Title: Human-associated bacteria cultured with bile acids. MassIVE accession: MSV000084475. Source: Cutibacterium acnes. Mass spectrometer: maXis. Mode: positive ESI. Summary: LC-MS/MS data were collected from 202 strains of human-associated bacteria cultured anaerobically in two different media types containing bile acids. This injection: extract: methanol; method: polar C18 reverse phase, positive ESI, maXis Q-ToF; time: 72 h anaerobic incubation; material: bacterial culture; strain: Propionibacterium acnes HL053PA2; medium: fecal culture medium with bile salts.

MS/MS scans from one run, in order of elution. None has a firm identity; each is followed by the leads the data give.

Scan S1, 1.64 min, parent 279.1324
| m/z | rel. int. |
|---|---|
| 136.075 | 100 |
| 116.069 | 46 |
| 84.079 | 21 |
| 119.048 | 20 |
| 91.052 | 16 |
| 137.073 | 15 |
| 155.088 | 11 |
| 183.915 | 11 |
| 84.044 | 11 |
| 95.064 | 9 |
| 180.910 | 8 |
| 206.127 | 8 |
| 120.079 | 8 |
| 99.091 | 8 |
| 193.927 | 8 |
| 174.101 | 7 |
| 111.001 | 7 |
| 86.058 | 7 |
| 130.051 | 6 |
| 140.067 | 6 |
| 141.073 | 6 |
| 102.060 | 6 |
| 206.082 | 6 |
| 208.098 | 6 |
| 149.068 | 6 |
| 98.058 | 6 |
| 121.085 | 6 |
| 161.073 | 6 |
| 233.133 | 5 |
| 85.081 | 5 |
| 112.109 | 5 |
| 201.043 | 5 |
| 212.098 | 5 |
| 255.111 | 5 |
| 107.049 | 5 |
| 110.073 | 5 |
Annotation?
Ion C14H19N2O4+, likely [M+H]+ of C14H18N2O4; structure open. Likely class: Carboxylic acids and derivatives. This scan alone may not settle the call.
Assigned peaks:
m/z 136.075 C8H10NO+ (C6H9NO3 lost)
m/z 121.085 C5H13O3+ (C9H6N2O lost)
m/z 120.079 C8H10N+ (C6H9NO4 lost)
m/z 119.048 C8H7O+ (C6H12N2O3 lost)
m/z 116.069 C5H10NO2+ (C9H9NO2 lost)
m/z 107.049 C7H7O+ (C7H12N2O3 lost)
m/z 99.091 C5H11N2+ (C9H8O4 lost)
m/z 84.079 C5H10N+ (C9H9NO4 lost)
m/z 84.044 C4H6NO+ (C10H13NO3 lost)
Structure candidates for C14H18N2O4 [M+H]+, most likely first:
tyrosyl-proline, NC(Cc1ccc(O)cc1)C(=O)N1CCCC1C(=O)O 0.12
other 0.88

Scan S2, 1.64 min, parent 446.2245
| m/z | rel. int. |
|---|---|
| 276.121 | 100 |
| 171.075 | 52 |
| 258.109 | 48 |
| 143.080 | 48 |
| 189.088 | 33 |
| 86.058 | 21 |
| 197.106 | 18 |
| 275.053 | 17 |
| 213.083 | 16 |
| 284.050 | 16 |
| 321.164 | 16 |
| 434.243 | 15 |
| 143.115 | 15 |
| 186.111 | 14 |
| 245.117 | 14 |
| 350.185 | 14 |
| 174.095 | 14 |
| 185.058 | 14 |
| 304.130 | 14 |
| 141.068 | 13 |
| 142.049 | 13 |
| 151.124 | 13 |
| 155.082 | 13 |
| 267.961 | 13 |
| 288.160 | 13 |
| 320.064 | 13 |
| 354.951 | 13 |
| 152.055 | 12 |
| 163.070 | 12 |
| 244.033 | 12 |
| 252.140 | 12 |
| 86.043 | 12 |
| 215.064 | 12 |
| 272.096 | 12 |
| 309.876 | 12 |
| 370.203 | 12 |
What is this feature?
Ion C18H32N5O8+, likely [M+H]+ of C18H31N5O8; structure open. This scan alone may not settle the call.
Assigned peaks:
m/z 321.164 C13H25N2O7+ (C5H7N3O lost)
m/z 276.121 C15H18NO4+ (C3H14N4O4 lost)
m/z 258.109 C12H18O6+•
m/z 245.117 C15H17O3+
m/z 244.033 C11H6N3O4+
m/z 213.083 C4H13N4O6+
m/z 197.106 C13H13N2+
m/z 189.088 C10H11N3O+•
m/z 186.111 C9H16NO3+
m/z 185.058 C10H7N3O+•
m/z 171.075 C7H11N2O3+
m/z 163.070 C5H11N2O4+
m/z 155.082 C7H11N2O2+
m/z 142.049 C6H8NO3+
m/z 141.068 C11H9+

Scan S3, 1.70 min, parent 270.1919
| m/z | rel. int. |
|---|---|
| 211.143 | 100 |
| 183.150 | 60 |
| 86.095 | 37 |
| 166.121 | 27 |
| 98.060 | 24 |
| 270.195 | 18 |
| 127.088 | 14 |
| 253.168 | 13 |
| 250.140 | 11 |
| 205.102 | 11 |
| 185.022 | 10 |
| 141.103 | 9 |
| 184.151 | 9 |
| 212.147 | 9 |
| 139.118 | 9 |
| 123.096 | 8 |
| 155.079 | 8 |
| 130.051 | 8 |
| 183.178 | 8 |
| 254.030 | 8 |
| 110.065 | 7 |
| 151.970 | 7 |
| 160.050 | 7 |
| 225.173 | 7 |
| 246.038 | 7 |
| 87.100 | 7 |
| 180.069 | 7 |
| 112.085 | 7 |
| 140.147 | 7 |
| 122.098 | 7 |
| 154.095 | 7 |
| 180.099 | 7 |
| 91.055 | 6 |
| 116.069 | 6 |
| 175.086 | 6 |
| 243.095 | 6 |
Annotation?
Tentative composition C12H24N5O2+.
Assigned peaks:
m/z 211.143 C11H19N2O2+ (CH5N3 lost)
m/z 166.121 C10H16NO+ (C2H8N4O lost)
m/z 98.060 C5H8NO+ (C7H16N4O lost)
m/z 91.055 C7H7+ (C5H17N5O2 lost)
m/z 86.095 C5H12N+ (C7H12N4O2 lost)
Structure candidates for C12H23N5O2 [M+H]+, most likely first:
cyclo(L-Leu-Arg), CC(C)CC1NC(=O)C(CCCNC(=N)N)NC1=O 0.39
CCC(C)C1NC(=O)C(CCCNC(=N)N)NC1=O (in silico) 0.03
other 0.58

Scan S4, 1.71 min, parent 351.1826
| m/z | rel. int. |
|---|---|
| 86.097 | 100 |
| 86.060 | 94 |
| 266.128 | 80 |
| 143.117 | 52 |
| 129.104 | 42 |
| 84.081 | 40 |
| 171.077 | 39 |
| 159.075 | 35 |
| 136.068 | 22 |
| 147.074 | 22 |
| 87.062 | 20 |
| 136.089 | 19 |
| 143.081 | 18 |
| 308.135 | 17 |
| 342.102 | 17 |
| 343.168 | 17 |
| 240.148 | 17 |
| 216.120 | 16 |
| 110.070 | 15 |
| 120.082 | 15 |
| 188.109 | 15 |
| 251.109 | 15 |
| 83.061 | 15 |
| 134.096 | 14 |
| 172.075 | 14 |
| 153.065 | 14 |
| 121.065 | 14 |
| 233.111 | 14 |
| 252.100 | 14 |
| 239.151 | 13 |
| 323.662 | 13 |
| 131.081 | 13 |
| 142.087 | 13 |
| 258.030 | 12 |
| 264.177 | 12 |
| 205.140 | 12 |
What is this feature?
Tentative composition C19H28ClN2O2+. This scan alone may not settle the call.

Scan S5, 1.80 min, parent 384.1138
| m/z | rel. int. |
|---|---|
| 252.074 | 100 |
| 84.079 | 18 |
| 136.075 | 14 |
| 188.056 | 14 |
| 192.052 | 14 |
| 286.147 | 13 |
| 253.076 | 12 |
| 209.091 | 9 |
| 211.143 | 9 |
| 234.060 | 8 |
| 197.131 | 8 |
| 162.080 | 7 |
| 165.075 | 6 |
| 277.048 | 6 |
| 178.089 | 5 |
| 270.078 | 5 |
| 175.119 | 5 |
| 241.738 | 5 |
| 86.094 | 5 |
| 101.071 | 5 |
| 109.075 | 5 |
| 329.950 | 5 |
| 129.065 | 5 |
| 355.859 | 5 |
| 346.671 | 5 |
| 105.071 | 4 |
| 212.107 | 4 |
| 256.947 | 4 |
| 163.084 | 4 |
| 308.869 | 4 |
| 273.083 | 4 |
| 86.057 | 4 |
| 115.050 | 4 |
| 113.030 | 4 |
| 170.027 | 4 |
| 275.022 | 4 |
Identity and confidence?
Tentatively S-N6-succinyladenosine, O=C(O)CC(Nc1ncnc2c1ncn2C1OC(CO)C(O)C1O)C(=O)O (C14H17N5O8, [M+H]+). Likely class: Purine nucleosides.
Assigned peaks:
m/z 273.083 C9H13N4O6+ (C5H5NO2 lost)
m/z 252.074 C11H12N2O5+•
m/z 234.060 C8H12NO7+ (C6H6N4O lost)
m/z 209.091 C10H13N2O3+ (C4H5N3O5 lost)
m/z 192.052 C7H6N5O2+ (C7H12O6 lost)
m/z 188.056 C8H6N5O+ (C6H12O7 lost)
m/z 165.075 C6H13O5+
m/z 136.075 C8H10NO+
m/z 129.065 C5H9N2O2+
m/z 115.050 C4H7N2O2+
m/z 109.075 C6H9N2+
m/z 101.071 C4H9N2O+
Structure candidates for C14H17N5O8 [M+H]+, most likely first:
S-N6-succinyladenosine, O=C(O)CC(Nc1ncnc2c1ncn2C1OC(CO)C(O)C1O)C(=O)O 0.61
other 0.39

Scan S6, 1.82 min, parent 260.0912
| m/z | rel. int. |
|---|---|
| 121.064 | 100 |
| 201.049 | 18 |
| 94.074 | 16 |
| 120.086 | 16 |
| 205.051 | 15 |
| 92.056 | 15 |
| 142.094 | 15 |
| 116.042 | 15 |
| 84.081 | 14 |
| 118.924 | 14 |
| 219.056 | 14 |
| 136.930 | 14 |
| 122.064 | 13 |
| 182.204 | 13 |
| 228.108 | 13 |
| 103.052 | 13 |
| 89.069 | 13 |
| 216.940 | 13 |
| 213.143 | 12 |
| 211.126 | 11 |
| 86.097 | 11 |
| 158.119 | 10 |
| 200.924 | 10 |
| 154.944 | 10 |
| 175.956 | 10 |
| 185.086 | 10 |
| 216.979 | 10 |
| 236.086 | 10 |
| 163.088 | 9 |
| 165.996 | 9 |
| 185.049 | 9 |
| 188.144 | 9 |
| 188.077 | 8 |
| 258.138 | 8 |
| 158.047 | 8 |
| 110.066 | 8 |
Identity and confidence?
Tentative composition C14H14NO4+. Some main peaks are unassigned, so the spectrum may be mixed.

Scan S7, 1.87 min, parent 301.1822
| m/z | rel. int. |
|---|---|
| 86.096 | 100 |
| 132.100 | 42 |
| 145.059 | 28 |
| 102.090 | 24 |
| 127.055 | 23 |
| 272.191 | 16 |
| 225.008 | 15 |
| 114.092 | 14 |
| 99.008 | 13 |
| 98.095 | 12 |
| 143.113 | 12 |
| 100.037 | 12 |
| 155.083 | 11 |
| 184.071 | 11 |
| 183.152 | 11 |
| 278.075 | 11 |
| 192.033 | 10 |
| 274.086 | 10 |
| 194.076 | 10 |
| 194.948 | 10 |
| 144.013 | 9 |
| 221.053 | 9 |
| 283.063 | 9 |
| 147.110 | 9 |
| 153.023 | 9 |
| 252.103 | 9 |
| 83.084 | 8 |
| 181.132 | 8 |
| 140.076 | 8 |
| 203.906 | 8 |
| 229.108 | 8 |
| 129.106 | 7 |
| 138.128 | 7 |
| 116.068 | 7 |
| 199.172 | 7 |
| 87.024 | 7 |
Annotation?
By mass alone: 99.008 C4H3O3+, 86.096 C5H12N+.

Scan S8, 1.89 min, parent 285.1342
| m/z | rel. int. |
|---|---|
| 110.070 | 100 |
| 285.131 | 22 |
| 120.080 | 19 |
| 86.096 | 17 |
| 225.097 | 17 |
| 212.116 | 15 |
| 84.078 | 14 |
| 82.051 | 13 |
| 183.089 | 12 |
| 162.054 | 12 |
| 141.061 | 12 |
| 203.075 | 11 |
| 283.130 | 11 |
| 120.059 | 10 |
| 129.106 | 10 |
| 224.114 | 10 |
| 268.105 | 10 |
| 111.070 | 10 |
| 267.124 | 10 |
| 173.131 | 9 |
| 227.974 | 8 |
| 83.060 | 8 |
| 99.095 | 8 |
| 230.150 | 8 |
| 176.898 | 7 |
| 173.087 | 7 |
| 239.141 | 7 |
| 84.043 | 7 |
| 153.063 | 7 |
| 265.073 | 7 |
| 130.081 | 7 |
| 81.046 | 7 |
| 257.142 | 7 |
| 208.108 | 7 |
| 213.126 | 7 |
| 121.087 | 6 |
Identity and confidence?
Ion C15H17N4O2+, likely [M+H]+ of C15H16N4O2; structure open. This scan alone may not settle the call.
Assigned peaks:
m/z 285.131 C15H17N4O2+ precursor
m/z 268.105 C15H14N3O2+ (NH3 lost)
m/z 267.124 C15H15N4O+ (H2O lost)
m/z 212.116 C13H14N3+ (C2H3NO2 lost)
m/z 208.108 C10H14N3O2+ (C5H3N lost)
m/z 173.131 C13H17+ (C2N4O2 lost)
m/z 162.054 C9H8NO2+ (C6H9N3 lost)
m/z 120.080 C8H10N+ (C7H7N3O2 lost)
m/z 110.070 C5H8N3+ (C10H9NO2 lost)
m/z 86.096 C5H12N+ (C10H5N3O2 lost)
m/z 84.043 C4H6NO+
m/z 83.060 C4H7N2+
Structure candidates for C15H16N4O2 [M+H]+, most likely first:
CYCLO(-HIS-PHE), O=C1NC(Cc2cnc[nH]2)C(=O)NC1Cc1ccccc1 0.28
other 0.72
